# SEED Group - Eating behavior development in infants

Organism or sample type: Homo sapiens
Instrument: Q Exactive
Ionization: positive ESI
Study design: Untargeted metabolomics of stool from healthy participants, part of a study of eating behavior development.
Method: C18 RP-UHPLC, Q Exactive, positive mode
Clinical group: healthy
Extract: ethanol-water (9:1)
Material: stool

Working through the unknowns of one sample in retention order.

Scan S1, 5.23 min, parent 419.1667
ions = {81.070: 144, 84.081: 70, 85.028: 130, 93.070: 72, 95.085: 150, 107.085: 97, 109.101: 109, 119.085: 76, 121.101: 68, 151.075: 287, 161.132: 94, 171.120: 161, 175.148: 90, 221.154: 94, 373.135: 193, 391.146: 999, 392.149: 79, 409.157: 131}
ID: Tentative formulas, best first: C17H27N2O10+, score 0.11. Small ions: 161.132 C12H17+, 121.101 C9H13+, 119.085 C9H11+, 109.101 C8H13+, 107.085 C8H11+, 95.085 C7H11+, 93.070 C7H9+, 85.028 C4H5O2+, 84.081 C5H10N+, 81.070 C6H9+.

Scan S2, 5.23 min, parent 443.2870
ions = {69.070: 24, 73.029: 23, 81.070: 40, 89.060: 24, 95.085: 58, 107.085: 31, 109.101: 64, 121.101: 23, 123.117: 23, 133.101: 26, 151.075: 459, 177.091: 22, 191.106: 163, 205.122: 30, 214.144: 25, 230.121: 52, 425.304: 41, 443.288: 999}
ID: Likely formula C24H40N2O4 ([M+Na]+, ion C24H40N2NaO4+). This ion alone may not settle the call.
Fragment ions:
m/z 69.070 C5H9+
m/z 73.029 C3H5O2+
m/z 81.070 C6H9+
m/z 95.085 C7H11+
m/z 107.085 C8H11+
m/z 109.101 C8H13+
m/z 121.101 C9H13+
m/z 123.117 C9H15+
m/z 151.075 C9H11O2+
m/z 177.091 C11H13O2+
m/z 191.106 C12H15O2+
m/z 205.122 C13H17O2+
m/z 214.144 C11H20NO3+
m/z 443.288 precursor

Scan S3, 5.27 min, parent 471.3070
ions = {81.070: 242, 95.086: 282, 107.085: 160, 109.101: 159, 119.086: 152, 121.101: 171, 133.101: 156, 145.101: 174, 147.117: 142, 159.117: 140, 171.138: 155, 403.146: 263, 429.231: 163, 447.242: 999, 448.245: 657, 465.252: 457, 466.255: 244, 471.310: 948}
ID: The ion is C27H44NaO5+. This ion alone may not settle the call.

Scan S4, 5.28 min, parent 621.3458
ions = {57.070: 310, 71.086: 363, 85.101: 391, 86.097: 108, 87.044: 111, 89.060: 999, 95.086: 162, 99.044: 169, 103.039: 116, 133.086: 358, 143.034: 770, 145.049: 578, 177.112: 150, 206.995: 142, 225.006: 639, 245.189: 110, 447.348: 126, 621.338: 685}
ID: Small ions: 143.034 C6H7O4+, 103.039 C4H7O3+, 99.044 C5H7O2+, 95.086 C7H11+, 89.060 C4H9O2+, 87.044 C4H7O2+, 86.097 C5H12N+, 85.101 C6H13+, 71.086 C5H11+, 57.070 C4H9+.

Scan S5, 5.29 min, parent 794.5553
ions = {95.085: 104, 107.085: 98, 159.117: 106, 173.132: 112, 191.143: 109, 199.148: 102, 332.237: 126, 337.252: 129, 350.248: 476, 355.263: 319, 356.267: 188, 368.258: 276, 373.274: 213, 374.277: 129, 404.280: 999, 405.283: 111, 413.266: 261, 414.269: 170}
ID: [2M+NH4]+ of C24H36O4; a weak lead is 7alpha-hydroxy-3-oxochol-4-en-24-oate, CC(CCC(=O)O)C1CCC2C3C(O)CC4=CC(=O)CCC4(C)C3CCC12C or something close to it. Class: Steroids and steroid derivatives. This ion alone may not settle the call.
Fragment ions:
m/z 95.085 C7H11+
m/z 107.085 C8H11+
m/z 159.117 C12H15+
m/z 173.132 C13H17+
m/z 191.143 C13H19O+
m/z 199.148 C15H19+
m/z 332.237 C24H30N+
m/z 337.252 C24H33O+
m/z 350.248 C24H32NO+
m/z 355.263 C24H35O2+
m/z 368.258 C24H34NO2+
m/z 373.274 C24H37O3+
m/z 404.280 C24H38NO4+

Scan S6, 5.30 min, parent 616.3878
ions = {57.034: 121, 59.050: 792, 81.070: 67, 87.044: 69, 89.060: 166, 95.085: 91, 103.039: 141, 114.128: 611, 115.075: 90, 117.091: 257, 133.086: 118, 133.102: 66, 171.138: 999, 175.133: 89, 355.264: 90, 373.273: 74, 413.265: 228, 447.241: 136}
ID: Tentative composition C28H58NO13+. This ion alone may not settle the call.
Fragment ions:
m/z 57.034 C3H5O+
m/z 59.050 C3H7O+
m/z 81.070 C6H9+
m/z 87.044 C4H7O2+
m/z 89.060 C4H9O2+
m/z 95.085 C7H11+
m/z 103.039 C4H7O3+
m/z 115.075 C6H11O2+
m/z 117.091 C6H13O2+
m/z 171.138 C10H19O2+
m/z 175.133 C9H19O3+

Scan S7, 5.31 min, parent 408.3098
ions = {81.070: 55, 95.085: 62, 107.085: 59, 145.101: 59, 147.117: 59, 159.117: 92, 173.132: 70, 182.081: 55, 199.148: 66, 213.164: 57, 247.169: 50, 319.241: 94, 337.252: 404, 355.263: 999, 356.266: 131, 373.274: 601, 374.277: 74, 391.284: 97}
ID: [M+NH4]+ of C24H38O4; a weak lead is 7alpha-hydroxy-3-oxo-5beta-cholan-24-oate, CC(CCC(=O)O)C1CCC2C3C(O)CC4CC(=O)CCC4(C)C3CCC12C or something close to it. Class: Steroids and steroid derivatives.
Fragment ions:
m/z 81.070 C6H9+
m/z 95.085 C7H11+
m/z 107.085 C8H11+
m/z 145.101 C11H13+
m/z 147.117 C11H15+
m/z 159.117 C12H15+
m/z 173.132 C13H17+
m/z 182.081 C9H12NO3+
m/z 199.148 C15H19+
m/z 213.164 C16H21+
m/z 247.169 C16H23O2+
m/z 319.241 C24H31+ (H11NO4 lost)
m/z 337.252 C24H33O+ (H9NO3 lost)
m/z 355.263 C24H35O2+ (2 H2O + NH3 lost)
m/z 373.274 C24H37O3+ (H2O + NH3 lost)
m/z 391.284 C24H39O4+ (NH3 lost)
Chance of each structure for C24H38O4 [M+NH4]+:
Apocholic acid, CC(CCC(=O)O)C1CCC2=C3CCC4CC(O)CCC4(C)C3CC(O)C21C: 30%
7alpha-hydroxy-3-oxo-5beta-cholan-24-oate, CC(CCC(=O)O)C1CCC2C3C(O)CC4CC(=O)CCC4(C)C3CCC12C: 12%
not listed: 58%

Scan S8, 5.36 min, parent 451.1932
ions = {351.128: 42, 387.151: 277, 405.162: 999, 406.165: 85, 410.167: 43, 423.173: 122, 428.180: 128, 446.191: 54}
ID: Tentative composition C21H32NaO9+. This ion alone may not settle the call. Some main peaks are unassigned, so the spectrum may be mixed.
